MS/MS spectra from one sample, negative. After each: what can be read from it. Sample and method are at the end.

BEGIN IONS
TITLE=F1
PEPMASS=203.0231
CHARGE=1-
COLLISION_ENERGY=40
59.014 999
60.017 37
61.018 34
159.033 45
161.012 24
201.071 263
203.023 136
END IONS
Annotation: Small ions: 59.014 C2H3O2-. Ranked ion formulas (unconfirmed): C6H8N2O4P- 0.17; C4H11O7S- 0.11. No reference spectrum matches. RT = 470 s

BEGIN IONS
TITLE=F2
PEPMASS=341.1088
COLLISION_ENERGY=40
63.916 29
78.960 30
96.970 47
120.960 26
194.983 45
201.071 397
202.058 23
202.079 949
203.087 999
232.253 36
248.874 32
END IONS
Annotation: Ranked ion formulas (unconfirmed): C15H22N2O3PS- 0.30. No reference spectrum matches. RT = 475 s

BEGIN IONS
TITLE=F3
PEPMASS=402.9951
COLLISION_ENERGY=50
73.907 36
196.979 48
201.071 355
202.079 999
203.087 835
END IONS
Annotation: Ranked ion formulas (unconfirmed): C16H17BrClO5- 0.29. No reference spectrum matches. The spectrum may be mixed. RT = 487 s

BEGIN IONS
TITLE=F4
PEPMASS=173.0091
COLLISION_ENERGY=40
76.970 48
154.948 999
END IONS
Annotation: Ion formula C6H5O6-; adduct and structure open. Another ion of the same compound would help confirm this. Some main peaks are unassigned, so the spectrum may be mixed. The spectrum may be mixed. RT = 490 s

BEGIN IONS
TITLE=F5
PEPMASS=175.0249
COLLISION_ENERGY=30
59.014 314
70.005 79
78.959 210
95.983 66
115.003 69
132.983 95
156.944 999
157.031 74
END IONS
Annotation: Ion formula C6H7O6-; adduct and structure open. Some main peaks are unassigned, so the spectrum may be mixed. The spectrum may be mixed. RT = 492 s

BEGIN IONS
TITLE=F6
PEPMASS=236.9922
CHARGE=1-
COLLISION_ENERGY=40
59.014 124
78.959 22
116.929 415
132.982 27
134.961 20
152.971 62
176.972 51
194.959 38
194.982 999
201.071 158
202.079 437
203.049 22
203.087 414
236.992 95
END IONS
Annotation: Losses from the precursor: C2H2O to 194.982. Small ions: 59.014 C2H3O2-. No formula scored well. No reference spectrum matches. RT = 496 s

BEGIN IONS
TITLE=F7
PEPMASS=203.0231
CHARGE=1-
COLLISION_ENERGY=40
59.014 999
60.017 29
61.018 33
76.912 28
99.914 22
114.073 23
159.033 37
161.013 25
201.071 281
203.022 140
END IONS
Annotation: Small ions: 59.014 C2H3O2-. Ranked ion formulas (unconfirmed): C4H11O7S- 0.15. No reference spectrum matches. RT = 498 s

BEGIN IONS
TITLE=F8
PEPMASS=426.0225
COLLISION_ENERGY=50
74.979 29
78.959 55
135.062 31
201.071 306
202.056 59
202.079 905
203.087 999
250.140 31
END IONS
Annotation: Ranked ion formulas (unconfirmed): C17H18BrClN3O3- 0.38. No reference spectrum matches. RT = 500 s

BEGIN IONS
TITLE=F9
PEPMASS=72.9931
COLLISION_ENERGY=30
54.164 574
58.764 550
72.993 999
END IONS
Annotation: Ion formula C2HO3-; adduct and structure open. Another ion of the same compound would help confirm this. The spectrum may be mixed. RT = 509 s

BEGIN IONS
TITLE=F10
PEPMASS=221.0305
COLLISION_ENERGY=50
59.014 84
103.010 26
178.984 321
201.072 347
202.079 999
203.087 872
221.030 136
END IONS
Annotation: Losses from the precursor: C3H6 to 178.984. Small ions: 59.014 C2H3O2-. No formula scored well. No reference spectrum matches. The spectrum may be mixed. RT = 512 s

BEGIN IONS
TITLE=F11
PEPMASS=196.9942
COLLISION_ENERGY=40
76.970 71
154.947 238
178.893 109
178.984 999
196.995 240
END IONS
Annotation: Likely inorganic or metal-containing ion. Estimated probability 0.80. RT = 512 s

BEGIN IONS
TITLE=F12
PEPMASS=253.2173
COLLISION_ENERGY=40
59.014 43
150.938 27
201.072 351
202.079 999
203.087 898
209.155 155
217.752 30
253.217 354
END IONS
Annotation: Ion C16H29O2-, likely [M-H]- of C16H30O2; structure open. Some main peaks are unassigned, so the spectrum may be mixed. The spectrum may be mixed. RT = 514 s

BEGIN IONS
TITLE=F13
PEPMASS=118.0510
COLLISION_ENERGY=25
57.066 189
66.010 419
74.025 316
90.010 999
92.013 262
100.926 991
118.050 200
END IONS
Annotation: Ion formula C4H8NO3-; adduct and structure open. RT = 522 s

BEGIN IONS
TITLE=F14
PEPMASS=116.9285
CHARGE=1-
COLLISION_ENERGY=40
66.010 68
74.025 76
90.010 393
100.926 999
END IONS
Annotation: Likely inorganic or metal-containing ion. A better scan would help confirm this. Estimated probability 0.75. RT = 538 s

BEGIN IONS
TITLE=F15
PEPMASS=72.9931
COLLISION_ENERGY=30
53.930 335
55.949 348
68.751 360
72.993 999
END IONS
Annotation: Ion formula C2HO3-; adduct and structure open. Another ion of the same compound would help confirm this. The spectrum may be mixed. RT = 547 s

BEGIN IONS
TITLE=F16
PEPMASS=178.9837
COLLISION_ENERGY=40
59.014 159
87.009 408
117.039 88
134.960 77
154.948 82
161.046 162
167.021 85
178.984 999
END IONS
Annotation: No formula scored well. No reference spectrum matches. RT = 550 s

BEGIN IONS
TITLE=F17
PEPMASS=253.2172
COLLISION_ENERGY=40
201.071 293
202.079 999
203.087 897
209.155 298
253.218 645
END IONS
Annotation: Ion C16H29O2-, likely [M-H]- of C16H30O2; structure open. Some main peaks are unassigned, so the spectrum may be mixed. RT = 550 s

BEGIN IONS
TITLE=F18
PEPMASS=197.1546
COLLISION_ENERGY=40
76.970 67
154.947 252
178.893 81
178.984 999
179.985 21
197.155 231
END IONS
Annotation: Best ion formula, uncertain: C12H21O2-. Some main peaks are unassigned, so the spectrum may be mixed. The spectrum may be mixed. RT = 551 s

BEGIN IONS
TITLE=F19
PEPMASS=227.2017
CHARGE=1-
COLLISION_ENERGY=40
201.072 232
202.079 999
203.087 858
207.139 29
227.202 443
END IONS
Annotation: Ion formula C14H27O2-; adduct and structure open. Some main peaks are unassigned, so the spectrum may be mixed. RT = 552 s

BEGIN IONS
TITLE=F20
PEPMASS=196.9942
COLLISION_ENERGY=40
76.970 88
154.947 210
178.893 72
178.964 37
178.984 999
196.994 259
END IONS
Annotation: Likely inorganic or metal-containing ion. Estimated probability 0.80. RT = 553 s

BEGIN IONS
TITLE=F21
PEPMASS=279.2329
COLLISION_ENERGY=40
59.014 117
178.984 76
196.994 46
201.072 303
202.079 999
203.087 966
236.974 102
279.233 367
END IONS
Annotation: Best ion formula, uncertain: C18H31O2-. Some main peaks are unassigned, so the spectrum may be mixed. The spectrum may be mixed. RT = 559 s

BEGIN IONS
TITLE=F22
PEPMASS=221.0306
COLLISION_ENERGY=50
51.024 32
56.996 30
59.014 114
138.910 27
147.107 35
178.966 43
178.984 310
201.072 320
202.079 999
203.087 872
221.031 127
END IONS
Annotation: Losses from the precursor: C3H6 to 178.984. Small ions: 59.014 C2H3O2-. No formula scored well. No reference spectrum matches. The spectrum may be mixed. RT = 560 s

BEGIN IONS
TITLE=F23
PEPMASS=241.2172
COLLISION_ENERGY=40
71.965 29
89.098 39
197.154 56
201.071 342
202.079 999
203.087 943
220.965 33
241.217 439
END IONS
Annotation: Ion formula C15H29O2-; adduct and structure open. Some main peaks are unassigned, so the spectrum may be mixed. RT = 561 s

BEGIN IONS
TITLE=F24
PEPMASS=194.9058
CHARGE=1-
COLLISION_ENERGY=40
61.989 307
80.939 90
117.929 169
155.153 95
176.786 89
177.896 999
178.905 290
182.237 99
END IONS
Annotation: Likely inorganic or metal-containing ion. Estimated probability 0.80. RT = 565 s

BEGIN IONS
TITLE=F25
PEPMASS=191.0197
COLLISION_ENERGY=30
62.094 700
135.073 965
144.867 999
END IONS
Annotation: Best ion formula, uncertain: C6H7O7-. Some main peaks are unassigned, so the spectrum may be mixed. RT = 566 s

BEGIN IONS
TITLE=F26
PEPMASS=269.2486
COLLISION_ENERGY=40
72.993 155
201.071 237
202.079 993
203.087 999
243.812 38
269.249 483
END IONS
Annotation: Best ion formula, uncertain: C17H33O2-. Some main peaks are unassigned, so the spectrum may be mixed. The spectrum may be mixed. RT = 566 s

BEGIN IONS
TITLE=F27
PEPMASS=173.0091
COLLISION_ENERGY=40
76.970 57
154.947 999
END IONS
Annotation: Best ion formula, uncertain: C6H5O6-. This spectrum alone may not be enough to confirm it. Some main peaks are unassigned, so the spectrum may be mixed. The spectrum may be mixed. RT = 570 s

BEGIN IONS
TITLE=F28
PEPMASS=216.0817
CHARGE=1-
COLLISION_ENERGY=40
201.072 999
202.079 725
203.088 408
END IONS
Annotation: Ion C16H10N-, likely [M-H]- of C16H11N; structure open. RT = 575 s

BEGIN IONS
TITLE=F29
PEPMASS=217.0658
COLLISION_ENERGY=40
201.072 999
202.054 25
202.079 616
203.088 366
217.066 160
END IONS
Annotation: Ion formula C16H9O-; adduct and structure open. A better scan would help confirm this. RT = 575 s

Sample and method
Mass spectrometer: Thermo Orbitrap Exploris 120
Run type: pooled QC
Sample: chromatography: HILIC; Premier ZHILIC column (2.1 × 100 mm, 1.7 μm); material: Colon
Data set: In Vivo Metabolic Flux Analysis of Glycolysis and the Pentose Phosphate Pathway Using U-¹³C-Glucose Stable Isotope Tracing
